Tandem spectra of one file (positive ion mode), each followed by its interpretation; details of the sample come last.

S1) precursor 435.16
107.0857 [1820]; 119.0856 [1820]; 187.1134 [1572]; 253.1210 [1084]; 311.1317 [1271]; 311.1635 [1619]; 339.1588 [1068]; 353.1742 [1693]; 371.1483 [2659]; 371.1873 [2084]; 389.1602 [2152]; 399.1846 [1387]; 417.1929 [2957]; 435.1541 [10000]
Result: Fragments with one fitting formula: 119.0856 C9H11+, 107.0857 C8H11+. No formula scored well. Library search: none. Elutes at 6.0 min.

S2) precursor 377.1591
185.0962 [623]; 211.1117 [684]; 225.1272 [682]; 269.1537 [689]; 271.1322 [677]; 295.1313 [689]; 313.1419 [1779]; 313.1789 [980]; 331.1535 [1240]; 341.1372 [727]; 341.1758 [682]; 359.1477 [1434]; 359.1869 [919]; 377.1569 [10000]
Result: No formula scored well. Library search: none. Elutes at 6.1 min.

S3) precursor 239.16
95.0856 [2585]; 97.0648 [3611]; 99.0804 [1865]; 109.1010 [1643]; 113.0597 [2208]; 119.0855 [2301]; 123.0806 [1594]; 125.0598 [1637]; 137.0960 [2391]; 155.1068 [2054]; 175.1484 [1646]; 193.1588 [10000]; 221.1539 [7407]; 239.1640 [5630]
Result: Fragments with one fitting formula: 99.0804 C6H11O+. No formula scored well. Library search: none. Elutes at 6.0 min.

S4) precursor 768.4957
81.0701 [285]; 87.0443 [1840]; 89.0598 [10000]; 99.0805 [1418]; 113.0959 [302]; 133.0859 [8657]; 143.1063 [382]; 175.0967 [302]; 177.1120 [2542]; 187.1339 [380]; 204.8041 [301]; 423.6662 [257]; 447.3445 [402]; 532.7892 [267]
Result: Fragments with one fitting formula: 133.0859 C6H13O3+, 99.0805 C6H11O+, 89.0598 C4H9O2+, 87.0443 C4H7O2+. Commonly read as 133.0859 (polyethylene glycol unit), 89.0598 (polyethylene glycol unit), though other structures fit. No formula scored well. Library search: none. Elutes at 5.9 min.

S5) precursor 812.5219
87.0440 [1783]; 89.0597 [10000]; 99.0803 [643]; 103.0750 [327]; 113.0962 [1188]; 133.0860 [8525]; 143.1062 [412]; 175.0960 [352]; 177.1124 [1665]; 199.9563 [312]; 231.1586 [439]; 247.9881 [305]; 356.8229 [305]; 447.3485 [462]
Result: Fragments with one fitting formula: 133.0860 C6H13O3+, 113.0962 C7H13O+, 99.0803 C6H11O+, 89.0597 C4H9O2+, 87.0440 C4H7O2+. Commonly read as 133.0860 (polyethylene glycol unit), 89.0597 (polyethylene glycol unit), though other structures fit. No formula scored well. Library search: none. Elutes at 6.0 min.

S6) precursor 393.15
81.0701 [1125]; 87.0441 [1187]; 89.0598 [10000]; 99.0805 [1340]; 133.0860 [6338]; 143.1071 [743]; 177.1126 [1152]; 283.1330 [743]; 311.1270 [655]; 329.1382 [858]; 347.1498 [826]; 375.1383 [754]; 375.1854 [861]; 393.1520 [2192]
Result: Reads as calcium adduct ion (CaC15H31NO6S+). A better scan would help confirm this. Elutes at 5.9 min.

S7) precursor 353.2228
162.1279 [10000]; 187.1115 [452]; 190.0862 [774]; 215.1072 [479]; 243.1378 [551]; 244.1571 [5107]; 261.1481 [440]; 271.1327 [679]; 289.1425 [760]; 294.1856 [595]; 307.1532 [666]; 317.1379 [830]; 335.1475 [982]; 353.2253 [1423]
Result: Fragments with one fitting formula: 162.1279 C11H16N+. No formula scored well. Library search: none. Elutes at 6.0 min.

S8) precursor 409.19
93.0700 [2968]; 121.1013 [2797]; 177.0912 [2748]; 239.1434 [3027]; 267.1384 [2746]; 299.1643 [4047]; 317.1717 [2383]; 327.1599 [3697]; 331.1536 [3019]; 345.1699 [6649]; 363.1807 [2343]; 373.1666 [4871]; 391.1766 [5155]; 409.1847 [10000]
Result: Reads as calcium adduct ion (CaC17H36NO5Cl+). Elutes at 6.3 min.

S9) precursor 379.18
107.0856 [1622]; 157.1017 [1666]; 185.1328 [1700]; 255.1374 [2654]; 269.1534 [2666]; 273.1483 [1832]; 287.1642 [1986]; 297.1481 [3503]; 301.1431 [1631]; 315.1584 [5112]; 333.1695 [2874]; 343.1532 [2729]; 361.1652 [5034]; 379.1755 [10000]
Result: Reads as calcium adduct ion (CaC16H34NO4Cl+). Elutes at 6.2 min.

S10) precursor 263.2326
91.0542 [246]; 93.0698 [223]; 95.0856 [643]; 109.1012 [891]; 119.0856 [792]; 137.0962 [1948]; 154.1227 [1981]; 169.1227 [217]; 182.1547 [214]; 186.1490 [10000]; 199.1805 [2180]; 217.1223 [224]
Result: No formula scored well. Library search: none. Elutes at 5.8 min.

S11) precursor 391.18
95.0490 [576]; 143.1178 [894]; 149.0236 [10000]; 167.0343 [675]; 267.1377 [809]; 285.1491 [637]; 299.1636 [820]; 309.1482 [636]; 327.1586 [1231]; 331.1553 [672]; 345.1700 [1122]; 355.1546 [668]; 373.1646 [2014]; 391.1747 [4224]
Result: Reads as calcium adduct ion (CaC17H34NO4Cl+). Elutes at 5.9 min.

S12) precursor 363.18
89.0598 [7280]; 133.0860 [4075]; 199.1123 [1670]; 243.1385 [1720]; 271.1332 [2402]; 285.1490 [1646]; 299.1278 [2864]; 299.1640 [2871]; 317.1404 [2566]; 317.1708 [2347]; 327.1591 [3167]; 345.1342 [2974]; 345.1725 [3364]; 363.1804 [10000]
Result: Fragments with one fitting formula: 133.0860 C6H13O3+, 89.0598 C4H9O2+. Commonly read as 133.0860 (polyethylene glycol unit), 89.0598 (polyethylene glycol unit), though other structures fit. No formula scored well. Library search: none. Elutes at 5.8 min.

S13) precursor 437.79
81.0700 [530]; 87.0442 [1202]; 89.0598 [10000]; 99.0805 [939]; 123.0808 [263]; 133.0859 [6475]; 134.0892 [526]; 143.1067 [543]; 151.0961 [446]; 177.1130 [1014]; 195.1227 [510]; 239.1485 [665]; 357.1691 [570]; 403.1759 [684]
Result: Fragments with one fitting formula: 143.1067 C8H15O2+, 133.0859 C6H13O3+, 99.0805 C6H11O+, 89.0598 C4H9O2+, 87.0442 C4H7O2+, 81.0700 C6H9+. Commonly read as 133.0859 (polyethylene glycol unit), 89.0598 (polyethylene glycol unit), though other structures fit. No formula scored well. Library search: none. Elutes at 6.1 min.

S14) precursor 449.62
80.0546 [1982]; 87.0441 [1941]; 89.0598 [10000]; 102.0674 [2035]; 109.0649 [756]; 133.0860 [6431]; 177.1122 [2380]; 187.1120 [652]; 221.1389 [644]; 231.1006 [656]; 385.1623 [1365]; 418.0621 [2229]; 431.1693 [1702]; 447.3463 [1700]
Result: Fragments with one fitting formula: 133.0860 C6H13O3+, 109.0649 C7H9O+, 89.0598 C4H9O2+, 87.0441 C4H7O2+. Commonly read as 133.0860 (polyethylene glycol unit), 89.0598 (polyethylene glycol unit), though other structures fit. No formula scored well. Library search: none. Elutes at 6.1 min.

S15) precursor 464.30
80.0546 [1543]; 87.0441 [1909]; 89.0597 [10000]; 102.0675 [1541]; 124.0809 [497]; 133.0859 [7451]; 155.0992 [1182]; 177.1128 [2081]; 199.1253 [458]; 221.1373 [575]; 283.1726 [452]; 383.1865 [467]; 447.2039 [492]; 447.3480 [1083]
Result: Fragments with one fitting formula: 133.0859 C6H13O3+, 89.0597 C4H9O2+, 87.0441 C4H7O2+. Commonly read as 133.0859 (polyethylene glycol unit), 89.0597 (polyethylene glycol unit), though other structures fit. No formula scored well. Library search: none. Elutes at 6.2 min.

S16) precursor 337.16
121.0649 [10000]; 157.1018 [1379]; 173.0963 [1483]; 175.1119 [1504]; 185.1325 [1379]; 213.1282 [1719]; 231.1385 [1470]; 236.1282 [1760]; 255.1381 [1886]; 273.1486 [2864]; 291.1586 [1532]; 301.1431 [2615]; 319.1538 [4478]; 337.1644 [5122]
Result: Reads as calcium adduct ion (CaC13H31NO4S+). Elutes at 5.8 min.

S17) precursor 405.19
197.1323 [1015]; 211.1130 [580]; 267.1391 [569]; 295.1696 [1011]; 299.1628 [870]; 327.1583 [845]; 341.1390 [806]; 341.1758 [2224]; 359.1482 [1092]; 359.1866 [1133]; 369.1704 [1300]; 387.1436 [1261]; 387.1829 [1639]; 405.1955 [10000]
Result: No formula scored well. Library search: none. Elutes at 6.2 min.

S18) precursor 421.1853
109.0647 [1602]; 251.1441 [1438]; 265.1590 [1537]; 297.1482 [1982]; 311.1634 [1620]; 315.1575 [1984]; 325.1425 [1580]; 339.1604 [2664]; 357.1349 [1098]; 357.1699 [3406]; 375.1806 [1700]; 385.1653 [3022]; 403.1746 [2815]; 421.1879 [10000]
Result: Fragments with one fitting formula: 109.0647 C7H9O+. No formula scored well. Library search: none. Elutes at 6.0 min.

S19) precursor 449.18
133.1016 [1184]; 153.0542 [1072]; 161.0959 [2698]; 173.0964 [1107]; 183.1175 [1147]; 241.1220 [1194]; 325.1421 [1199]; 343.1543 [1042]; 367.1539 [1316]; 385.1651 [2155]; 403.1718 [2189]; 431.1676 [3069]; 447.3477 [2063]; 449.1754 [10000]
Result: Fragments with one fitting formula: 153.0542 C8H9O3+, 133.1016 C10H13+. No formula scored well. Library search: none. Elutes at 6.0 min.

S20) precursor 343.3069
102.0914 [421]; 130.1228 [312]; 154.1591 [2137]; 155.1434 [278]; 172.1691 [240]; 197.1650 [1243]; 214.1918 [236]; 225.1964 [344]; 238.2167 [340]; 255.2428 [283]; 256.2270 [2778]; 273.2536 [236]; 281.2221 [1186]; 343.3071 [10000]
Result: Fragments with one fitting formula: 154.1591 C10H20N+, 130.1228 C7H16NO+, 102.0914 C5H12NO+. No formula scored well. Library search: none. Elutes at 6.1 min.

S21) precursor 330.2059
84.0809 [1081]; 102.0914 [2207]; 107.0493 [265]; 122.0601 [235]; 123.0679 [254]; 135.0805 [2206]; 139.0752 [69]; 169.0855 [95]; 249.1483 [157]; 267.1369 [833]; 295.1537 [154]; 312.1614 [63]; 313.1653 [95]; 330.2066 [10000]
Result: Fragments with one fitting formula: 135.0805 C9H11O+, 122.0601 C7H8NO+, 107.0493 C7H7O+, 102.0914 C5H12NO+, 84.0809 C5H10N+. Commonly read as 84.0809 (lysine or pipecolate immonium), though other structures fit. No formula scored well. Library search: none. Elutes at 6.2 min.

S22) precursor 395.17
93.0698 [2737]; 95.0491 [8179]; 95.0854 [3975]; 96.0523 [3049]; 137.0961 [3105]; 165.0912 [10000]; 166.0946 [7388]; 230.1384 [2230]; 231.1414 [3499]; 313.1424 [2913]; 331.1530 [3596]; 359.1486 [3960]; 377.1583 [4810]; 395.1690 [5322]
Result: Fragments with one fitting formula: 165.0912 C10H13O2+, 137.0961 C9H13O+, 95.0854 C7H11+, 95.0491 C6H7O+, 93.0698 C7H9+. No formula scored well. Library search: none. Elutes at 6.3 min.

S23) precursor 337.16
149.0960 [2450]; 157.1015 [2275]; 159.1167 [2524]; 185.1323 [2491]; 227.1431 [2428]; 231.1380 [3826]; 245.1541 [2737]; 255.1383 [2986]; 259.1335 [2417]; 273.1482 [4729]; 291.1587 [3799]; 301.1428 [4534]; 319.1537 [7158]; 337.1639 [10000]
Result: Reads as calcium adduct ion (CaC13H31NO4S+). Elutes at 6.2 min.

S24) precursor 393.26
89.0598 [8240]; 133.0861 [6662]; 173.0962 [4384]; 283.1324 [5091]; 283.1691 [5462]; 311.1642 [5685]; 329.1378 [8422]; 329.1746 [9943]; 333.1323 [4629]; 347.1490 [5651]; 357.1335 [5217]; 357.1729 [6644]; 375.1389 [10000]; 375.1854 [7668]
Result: Fragments with one fitting formula: 133.0861 C6H13O3+, 89.0598 C4H9O2+. Commonly read as 133.0861 (polyethylene glycol unit), 89.0598 (polyethylene glycol unit), though other structures fit. No formula scored well. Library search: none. Elutes at 5.9 min.

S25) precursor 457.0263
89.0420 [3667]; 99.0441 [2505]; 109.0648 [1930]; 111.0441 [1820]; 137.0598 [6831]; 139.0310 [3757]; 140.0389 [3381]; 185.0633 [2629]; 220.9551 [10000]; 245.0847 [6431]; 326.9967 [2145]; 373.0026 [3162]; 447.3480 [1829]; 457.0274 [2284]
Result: Fragments with one fitting formula: 137.0598 C8H9O2+, 111.0441 C6H7O2+, 109.0648 C7H9O+, 99.0441 C5H7O2+. No formula scored well. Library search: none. Elutes at 5.9 min.

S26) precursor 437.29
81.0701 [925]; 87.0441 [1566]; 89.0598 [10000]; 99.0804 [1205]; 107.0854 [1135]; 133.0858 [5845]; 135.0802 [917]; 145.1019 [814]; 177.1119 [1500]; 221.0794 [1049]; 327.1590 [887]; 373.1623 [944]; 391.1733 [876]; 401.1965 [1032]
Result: Fragments with one fitting formula: 135.0802 C9H11O+, 133.0858 C6H13O3+, 107.0854 C8H11+, 99.0804 C6H11O+, 89.0598 C4H9O2+, 87.0441 C4H7O2+, 81.0701 C6H9+. Commonly read as 133.0858 (polyethylene glycol unit), 89.0598 (polyethylene glycol unit), though other structures fit. No formula scored well. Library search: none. Elutes at 6.1 min.

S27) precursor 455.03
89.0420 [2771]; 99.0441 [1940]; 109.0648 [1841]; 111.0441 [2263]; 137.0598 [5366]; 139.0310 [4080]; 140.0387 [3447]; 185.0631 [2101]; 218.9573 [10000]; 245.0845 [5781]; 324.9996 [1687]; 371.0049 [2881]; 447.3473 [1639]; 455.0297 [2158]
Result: Fragments with one fitting formula: 137.0598 C8H9O2+, 111.0441 C6H7O2+, 109.0648 C7H9O+, 99.0441 C5H7O2+. No formula scored well. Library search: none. Elutes at 5.9 min.

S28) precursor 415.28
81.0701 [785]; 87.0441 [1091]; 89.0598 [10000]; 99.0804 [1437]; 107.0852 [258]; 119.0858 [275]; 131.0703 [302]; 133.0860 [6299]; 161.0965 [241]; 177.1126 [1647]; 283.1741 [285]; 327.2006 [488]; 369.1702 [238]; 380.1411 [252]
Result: Fragments with one fitting formula: 133.0860 C6H13O3+, 99.0804 C6H11O+, 89.0598 C4H9O2+, 87.0441 C4H7O2+, 81.0701 C6H9+. Commonly read as 133.0860 (polyethylene glycol unit), 89.0598 (polyethylene glycol unit), though other structures fit. No formula scored well. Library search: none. Elutes at 5.9 min.

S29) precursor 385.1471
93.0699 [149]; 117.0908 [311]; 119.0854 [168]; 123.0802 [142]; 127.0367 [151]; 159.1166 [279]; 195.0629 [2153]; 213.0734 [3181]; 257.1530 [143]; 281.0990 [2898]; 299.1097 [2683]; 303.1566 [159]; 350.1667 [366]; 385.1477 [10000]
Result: Fragments with one fitting formula: 159.1166 C12H15+, 119.0854 C9H11+, 117.0908 C6H13O2+. No formula scored well. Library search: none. Elutes at 6.2 min.

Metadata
Source given for the study: environmental samples
Mass spectrometer: Q Exactive
Study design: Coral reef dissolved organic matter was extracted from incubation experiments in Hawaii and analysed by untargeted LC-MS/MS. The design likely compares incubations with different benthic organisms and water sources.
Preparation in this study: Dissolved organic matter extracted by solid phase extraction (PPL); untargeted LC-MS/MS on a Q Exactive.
Sample: extract: solid phase extraction PPL; material: coral reef dissolved organic matter (PPL extract); setting: coral reef incubation experiment
Project: Coral reef DOM - REACTOME Hawaii 2017
Tags: Coral, Incubation, Marine DOM
